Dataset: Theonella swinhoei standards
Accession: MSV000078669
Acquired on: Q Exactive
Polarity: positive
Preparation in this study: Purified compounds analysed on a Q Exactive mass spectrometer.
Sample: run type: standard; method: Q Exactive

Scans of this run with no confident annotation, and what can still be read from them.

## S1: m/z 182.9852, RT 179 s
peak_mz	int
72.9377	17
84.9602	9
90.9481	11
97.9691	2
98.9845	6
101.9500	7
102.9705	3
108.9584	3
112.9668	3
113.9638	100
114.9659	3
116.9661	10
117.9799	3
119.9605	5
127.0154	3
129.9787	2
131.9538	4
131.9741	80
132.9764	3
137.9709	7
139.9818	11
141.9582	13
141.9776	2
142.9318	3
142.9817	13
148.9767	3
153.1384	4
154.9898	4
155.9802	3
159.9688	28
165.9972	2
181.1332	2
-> Reads as inorganic or metal-containing ion.

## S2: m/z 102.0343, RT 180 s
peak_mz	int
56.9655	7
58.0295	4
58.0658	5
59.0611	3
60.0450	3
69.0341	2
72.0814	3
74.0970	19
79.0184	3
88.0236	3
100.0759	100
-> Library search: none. No formula scored well.

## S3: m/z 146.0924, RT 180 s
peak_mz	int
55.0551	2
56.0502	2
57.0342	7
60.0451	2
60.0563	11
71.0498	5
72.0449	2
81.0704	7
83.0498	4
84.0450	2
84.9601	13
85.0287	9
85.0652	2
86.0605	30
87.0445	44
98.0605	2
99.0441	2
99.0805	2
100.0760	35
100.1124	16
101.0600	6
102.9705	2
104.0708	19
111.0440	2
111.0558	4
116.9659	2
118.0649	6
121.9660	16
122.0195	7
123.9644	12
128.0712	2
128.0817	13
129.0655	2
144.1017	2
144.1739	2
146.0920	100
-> Likely formula C5H11N3O2 ([M+H]+, ion C5H12N3O2+). Class: Carboxylic acids and derivatives. This scan alone may not settle the call.
Peak assignments: 146.0920 precursor; 129.0655 C5H9N2O2+ (NH3 lost); 128.0817 C5H10N3O+ (H2O lost); 111.0558 C5H7N2O+ (H2O + NH3 lost); 104.0708 C4H10NO2+ (CH2N2 lost); 87.0445 C4H7O2+ (CH5N3 lost); 86.0605 C4H8NO+ (CH4N2O lost); 85.0287 C4H5O2+ (CH7N3 lost); 72.0449 C3H6NO+ (C2H6N2O lost); 71.0498 C4H7O+ (CH5N3O lost); 60.0451 C2H6NO+ (C3H6N2O lost); 57.0342 C3H5O+ (C2H7N3O lost)
Ranked candidates for C5H11N3O2 [M+H]+: 4-guanidinobutanoic acid, NC(N)=NCCCC(=O)O, p=0.25; 4-(hydrazinylmethylideneamino)butanoic acid, NN=CNCCCC(=O)O, p=0.15; none of these, p=0.60

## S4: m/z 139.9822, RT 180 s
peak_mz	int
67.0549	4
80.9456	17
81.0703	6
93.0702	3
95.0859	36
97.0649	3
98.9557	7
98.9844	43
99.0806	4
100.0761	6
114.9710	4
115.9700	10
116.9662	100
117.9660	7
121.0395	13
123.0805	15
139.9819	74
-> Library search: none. No formula scored well.

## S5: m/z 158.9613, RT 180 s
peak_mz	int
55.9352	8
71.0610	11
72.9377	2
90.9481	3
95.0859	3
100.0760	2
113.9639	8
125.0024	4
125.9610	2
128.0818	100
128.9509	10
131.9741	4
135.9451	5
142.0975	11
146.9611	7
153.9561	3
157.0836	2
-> Probably not a sample metabolite as such: iron adduct ion, FeC3H5NO3+. This scan alone may not settle the call.

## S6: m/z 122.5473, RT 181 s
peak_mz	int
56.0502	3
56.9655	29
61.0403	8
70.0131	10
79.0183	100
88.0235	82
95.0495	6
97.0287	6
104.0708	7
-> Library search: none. No formula scored well.

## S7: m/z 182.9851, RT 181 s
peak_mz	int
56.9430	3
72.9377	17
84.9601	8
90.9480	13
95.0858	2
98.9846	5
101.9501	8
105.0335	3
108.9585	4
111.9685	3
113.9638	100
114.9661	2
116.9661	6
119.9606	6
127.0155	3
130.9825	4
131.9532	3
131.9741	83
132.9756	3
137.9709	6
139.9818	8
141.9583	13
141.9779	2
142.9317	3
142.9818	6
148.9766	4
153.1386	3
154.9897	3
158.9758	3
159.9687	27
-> Reads as inorganic or metal-containing ion.

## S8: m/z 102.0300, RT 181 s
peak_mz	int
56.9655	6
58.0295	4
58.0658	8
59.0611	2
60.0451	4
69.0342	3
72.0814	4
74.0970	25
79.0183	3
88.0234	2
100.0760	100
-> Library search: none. No formula scored well.

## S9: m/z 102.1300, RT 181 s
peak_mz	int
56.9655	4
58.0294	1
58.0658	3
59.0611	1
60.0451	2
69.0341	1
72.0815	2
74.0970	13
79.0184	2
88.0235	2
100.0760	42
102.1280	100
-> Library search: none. No formula scored well. By mass alone: 74.0970 C4H12N+, 58.0658 C3H8N+.

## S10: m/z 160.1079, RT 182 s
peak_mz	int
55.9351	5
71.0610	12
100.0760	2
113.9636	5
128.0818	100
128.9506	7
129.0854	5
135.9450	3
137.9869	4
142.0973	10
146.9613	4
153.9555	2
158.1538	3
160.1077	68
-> Likely formula C6H13N3O2 ([M+H]+, ion C6H14N3O2+).
Peak assignments: 160.1077 precursor; 142.0973 C6H12N3O+ (H2O lost); 128.0818 C5H10N3O+ (CH4O lost); 71.0610 C3H7N2+ (C3H7NO2 lost)

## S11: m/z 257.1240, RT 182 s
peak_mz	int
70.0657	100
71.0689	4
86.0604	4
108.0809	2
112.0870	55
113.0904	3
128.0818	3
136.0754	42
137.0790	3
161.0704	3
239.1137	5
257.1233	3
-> Likely formula C10H16N4O4 ([M+H]+, ion C10H17N4O4+).
Peak assignments: 257.1233 precursor; 239.1137 C10H15N4O3+ (H2O lost); 136.0754 C8H10NO+ (C2H7N3O3 lost); 112.0870 C5H10N3+ (C5H7NO4 lost); 70.0657 C4H8N+ (C6H9N3O4 lost)

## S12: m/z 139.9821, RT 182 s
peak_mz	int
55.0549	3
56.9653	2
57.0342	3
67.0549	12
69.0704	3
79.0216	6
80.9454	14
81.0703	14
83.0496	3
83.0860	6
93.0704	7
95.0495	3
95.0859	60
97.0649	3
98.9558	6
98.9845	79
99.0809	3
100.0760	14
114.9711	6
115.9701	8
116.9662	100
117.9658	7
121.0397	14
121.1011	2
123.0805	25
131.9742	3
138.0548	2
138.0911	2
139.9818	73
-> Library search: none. No formula scored well.

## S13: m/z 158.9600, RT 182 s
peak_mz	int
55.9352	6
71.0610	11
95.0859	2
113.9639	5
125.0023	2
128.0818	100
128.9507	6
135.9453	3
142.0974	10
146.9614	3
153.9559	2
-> Reads as inorganic or metal-containing ion. This scan alone may not settle the call.

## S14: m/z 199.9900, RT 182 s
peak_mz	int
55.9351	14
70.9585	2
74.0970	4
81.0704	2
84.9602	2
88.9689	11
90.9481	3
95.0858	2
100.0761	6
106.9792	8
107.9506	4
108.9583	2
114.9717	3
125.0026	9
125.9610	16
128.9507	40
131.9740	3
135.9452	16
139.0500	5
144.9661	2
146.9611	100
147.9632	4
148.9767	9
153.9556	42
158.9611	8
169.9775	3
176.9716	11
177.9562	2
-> Reads as inorganic or metal-containing ion.

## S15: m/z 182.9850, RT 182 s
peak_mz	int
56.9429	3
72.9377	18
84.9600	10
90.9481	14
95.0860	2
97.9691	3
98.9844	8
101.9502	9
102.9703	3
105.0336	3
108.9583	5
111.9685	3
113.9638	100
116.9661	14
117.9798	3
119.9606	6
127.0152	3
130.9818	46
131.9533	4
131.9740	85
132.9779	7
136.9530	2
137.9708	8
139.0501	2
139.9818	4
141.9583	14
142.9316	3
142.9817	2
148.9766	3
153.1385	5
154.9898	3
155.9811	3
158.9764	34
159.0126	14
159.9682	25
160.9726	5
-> Reads as inorganic or metal-containing ion.
